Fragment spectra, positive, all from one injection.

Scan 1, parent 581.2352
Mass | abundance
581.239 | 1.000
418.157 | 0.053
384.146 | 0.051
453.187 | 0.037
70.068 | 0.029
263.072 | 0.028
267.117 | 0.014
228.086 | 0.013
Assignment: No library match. Candidate ion formulas, none certain: C30H38NaO10+, score 0.12. Retention time: 14.7 min.

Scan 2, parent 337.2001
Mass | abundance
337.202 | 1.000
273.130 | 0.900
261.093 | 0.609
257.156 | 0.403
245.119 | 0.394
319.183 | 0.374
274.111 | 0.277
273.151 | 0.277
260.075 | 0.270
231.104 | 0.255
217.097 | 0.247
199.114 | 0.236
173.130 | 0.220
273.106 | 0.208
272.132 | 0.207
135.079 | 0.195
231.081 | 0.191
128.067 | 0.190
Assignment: Best ion formula, uncertain: C19H29O5+. This spectrum alone may not be enough to confirm it. Much of the strong signal is not assigned to this ion. Retention time: 14.6 min.

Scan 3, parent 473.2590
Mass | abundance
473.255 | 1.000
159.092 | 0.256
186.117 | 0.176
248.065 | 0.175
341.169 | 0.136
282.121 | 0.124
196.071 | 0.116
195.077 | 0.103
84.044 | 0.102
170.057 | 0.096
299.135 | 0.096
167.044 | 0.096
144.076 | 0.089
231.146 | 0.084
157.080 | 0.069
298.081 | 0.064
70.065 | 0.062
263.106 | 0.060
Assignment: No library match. No formula scored well. By mass alone: 144.076 C5H10N3O2+, 84.044 C4H6NO+, 70.065 C4H8N+. Retention time: 14.9 min.

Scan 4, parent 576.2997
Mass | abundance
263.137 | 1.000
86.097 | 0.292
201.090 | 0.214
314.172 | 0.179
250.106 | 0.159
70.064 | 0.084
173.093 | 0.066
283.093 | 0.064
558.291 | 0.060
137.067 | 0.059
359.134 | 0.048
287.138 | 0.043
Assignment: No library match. No formula scored well. By mass alone: 86.097 C5H12N+, 70.064 C4H8N+. Retention time: 14.4 min.

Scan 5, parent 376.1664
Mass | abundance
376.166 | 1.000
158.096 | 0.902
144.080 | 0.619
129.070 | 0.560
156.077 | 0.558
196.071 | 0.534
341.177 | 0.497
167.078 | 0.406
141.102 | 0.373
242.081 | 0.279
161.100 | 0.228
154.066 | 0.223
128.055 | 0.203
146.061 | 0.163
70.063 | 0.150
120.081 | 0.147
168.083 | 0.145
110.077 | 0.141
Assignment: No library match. No formula scored well. By mass alone: 158.096 C11H12N+, 129.070 C10H9+, 120.081 C8H10N+. Retention time: 14.7 min.

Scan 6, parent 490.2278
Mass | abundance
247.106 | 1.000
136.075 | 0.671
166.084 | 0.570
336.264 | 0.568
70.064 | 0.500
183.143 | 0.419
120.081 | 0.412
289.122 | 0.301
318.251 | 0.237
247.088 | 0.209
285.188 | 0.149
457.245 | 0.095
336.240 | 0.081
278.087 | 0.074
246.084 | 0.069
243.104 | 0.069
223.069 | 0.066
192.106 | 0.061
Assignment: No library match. No formula scored well. By mass alone: 120.081 C8H10N+, 70.064 C4H8N+. Retention time: 14.7 min.

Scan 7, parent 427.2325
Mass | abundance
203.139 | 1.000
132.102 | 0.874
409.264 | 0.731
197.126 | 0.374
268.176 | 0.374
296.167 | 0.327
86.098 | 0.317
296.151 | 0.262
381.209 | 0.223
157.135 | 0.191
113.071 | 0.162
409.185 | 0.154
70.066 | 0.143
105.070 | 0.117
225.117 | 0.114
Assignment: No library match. No formula scored well. By mass alone: 113.071 C5H9N2O+, 105.070 C8H9+. Retention time: 14.6 min.

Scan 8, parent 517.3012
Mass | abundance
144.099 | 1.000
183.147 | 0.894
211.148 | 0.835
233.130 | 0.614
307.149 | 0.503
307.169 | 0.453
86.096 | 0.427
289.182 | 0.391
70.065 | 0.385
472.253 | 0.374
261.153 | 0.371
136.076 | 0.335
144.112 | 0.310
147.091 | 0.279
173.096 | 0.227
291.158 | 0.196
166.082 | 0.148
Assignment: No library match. No formula scored well. By mass alone: 86.096 C5H12N+, 70.065 C4H8N+. Retention time: 14.8 min.

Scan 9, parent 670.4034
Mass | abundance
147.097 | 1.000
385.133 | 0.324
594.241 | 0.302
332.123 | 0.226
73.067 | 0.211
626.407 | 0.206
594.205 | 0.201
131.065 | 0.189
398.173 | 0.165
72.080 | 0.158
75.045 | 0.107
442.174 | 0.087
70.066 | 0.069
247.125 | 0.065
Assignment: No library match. No formula scored well. By mass alone: 75.045 C3H7O2+, 72.080 C4H10N+, 70.066 C4H8N+. Retention time: 14.6 min.

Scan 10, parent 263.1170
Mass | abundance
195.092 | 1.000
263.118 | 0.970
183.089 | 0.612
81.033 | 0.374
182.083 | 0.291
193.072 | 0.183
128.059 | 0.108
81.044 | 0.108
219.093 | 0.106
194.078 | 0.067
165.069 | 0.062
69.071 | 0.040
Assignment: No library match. Candidate ion formulas, none certain: C9H19N4O3S+, score 0.15. Retention time: 14.9 min.

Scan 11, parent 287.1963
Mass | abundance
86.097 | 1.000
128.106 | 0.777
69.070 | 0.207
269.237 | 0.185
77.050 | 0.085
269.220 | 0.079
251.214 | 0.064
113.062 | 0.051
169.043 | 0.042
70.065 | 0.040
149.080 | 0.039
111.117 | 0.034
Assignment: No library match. No formula scored well. By mass alone: 86.097 C5H12N+, 69.070 C5H9+. Retention time: 14.5 min.

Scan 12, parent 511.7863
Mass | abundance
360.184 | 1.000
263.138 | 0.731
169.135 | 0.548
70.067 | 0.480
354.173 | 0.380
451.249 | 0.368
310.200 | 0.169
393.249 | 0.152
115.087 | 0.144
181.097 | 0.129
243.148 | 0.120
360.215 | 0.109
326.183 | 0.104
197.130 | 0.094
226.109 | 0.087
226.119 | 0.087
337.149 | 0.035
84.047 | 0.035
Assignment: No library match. No formula scored well. By mass alone: 169.135 C9H17N2O+, 115.087 C5H11N2O+. Retention time: 14.5 min.

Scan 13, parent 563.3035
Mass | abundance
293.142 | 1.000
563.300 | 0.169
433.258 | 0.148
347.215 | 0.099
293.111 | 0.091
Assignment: Ion C26H44N4NaO8+, likely [2M+Na]+ of C13H22N2O4; structure open. Class: Carboxylic acids and derivatives. This ion alone may not settle the call. (p = 0.82). Retention time: 14.7 min.
Fragment ions: 563.300 = precursor; 347.215 = C14H32N2NaO6+; 293.142 = C8H22N4NaO6+

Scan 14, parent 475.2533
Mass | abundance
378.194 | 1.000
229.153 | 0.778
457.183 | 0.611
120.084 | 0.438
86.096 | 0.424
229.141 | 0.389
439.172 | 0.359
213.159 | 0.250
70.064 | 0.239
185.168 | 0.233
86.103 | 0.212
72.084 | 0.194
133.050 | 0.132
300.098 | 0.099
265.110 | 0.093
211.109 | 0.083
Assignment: Best ion formula, uncertain: C22H36N4NaO6+. This ion alone may not settle the call. (p = 0.89). Retention time: 14.6 min.
Fragment ions: 378.194 = C20H28NO6+; 229.141 = C10H22NaO4+; 86.096 = C5H12N+; 70.064 = C4H8N+

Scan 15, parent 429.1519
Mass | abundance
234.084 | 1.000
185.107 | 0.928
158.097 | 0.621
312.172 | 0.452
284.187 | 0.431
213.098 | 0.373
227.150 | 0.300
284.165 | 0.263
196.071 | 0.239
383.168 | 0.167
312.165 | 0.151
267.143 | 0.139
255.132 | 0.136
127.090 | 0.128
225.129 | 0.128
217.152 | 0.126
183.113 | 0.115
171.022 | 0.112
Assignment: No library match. No formula scored well. By mass alone: 158.097 C11H12N+. Retention time: 14.7 min.

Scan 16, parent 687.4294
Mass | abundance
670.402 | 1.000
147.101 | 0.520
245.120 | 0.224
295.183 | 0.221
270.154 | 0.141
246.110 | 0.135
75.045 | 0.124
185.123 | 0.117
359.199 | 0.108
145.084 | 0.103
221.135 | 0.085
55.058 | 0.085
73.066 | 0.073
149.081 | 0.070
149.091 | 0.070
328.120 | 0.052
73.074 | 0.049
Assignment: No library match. No formula scored well. Losses from the precursor: NH3 to 670.402. By mass alone: 149.091 C5H13N2O3+, 75.045 C3H7O2+. Retention time: 14.4 min.

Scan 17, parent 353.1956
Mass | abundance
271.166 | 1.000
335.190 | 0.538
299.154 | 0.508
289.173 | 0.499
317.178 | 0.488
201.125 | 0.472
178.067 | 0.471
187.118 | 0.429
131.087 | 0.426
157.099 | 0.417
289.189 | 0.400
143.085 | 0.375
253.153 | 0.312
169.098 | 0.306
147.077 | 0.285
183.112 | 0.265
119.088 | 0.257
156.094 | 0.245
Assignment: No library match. No formula scored well. Retention time: 14.8 min.

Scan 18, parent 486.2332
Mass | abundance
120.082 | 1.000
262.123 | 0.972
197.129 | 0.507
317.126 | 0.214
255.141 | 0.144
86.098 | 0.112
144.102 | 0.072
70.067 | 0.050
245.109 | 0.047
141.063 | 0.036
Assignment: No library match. No formula scored well. By mass alone: 120.082 C8H10N+, 86.098 C5H12N+. Retention time: 14.5 min.

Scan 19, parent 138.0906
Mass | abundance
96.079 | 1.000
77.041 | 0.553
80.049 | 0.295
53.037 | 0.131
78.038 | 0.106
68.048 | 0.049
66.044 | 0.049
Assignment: Ion C8H12NO+, likely [M+H]+ of C8H11NO; structure open. Much of the strong signal is not assigned to this ion. Retention time: 14.9 min.

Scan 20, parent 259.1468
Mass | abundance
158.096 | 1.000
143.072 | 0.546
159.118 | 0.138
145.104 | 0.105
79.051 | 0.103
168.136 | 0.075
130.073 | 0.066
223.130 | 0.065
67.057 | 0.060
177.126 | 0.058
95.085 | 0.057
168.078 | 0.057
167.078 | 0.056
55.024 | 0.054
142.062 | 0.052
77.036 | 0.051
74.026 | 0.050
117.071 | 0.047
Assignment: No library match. Candidate ion formulas, none certain: C12H23N2O2S+, score 0.31. By mass alone: 159.118 C12H15+, 95.085 C7H11+. Retention time: 14.5 min.

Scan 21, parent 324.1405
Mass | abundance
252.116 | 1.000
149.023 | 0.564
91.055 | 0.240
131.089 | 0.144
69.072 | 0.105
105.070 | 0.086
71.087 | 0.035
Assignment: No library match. No formula scored well. By mass alone: 105.070 C8H9+, 91.055 C7H7+. Retention time: 14.4 min.

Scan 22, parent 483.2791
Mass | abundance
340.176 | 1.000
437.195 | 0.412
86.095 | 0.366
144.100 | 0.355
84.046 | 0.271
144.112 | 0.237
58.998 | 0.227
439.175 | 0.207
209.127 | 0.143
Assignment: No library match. No formula scored well. By mass alone: 144.112 C6H14N3O+, 84.046 C4H6NO+. Retention time: 14.6 min.

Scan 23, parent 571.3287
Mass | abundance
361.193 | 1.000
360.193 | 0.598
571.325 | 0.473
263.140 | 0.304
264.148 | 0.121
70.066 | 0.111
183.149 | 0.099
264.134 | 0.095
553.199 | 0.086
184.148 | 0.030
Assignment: Ion C30H44N5O6+, likely [M+H]+ of C30H43N5O6; structure open. The selected precursor is its M+1 isotope peak. (p = 0.77). Retention time: 14.4 min.

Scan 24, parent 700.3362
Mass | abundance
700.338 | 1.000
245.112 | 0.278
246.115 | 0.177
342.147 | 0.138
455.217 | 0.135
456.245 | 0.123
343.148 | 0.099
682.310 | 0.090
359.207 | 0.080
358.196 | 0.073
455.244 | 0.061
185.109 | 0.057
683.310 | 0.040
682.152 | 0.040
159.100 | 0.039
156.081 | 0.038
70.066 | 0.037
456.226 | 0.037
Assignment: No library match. Candidate ion formulas, none certain: C43H46N3O6+, score 0.19. Losses from the precursor: NH3 to 683.310. By mass alone: 156.081 C11H10N+, 70.066 C4H8N+. Retention time: 14.7 min.

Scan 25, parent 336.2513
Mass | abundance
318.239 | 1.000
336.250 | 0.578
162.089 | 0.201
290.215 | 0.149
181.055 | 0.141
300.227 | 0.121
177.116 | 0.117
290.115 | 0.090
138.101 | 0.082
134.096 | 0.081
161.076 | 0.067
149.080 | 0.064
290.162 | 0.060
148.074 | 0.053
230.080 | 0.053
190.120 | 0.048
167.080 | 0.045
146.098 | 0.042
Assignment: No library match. Candidate ion formulas, none certain: C18H35NNaO3+, score 0.09. Retention time: 14.9 min.

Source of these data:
Source given for the study: vinegar
MS platform: Agilent 5977B,  TripleTOF5600
Material: commercial vinegar
Title: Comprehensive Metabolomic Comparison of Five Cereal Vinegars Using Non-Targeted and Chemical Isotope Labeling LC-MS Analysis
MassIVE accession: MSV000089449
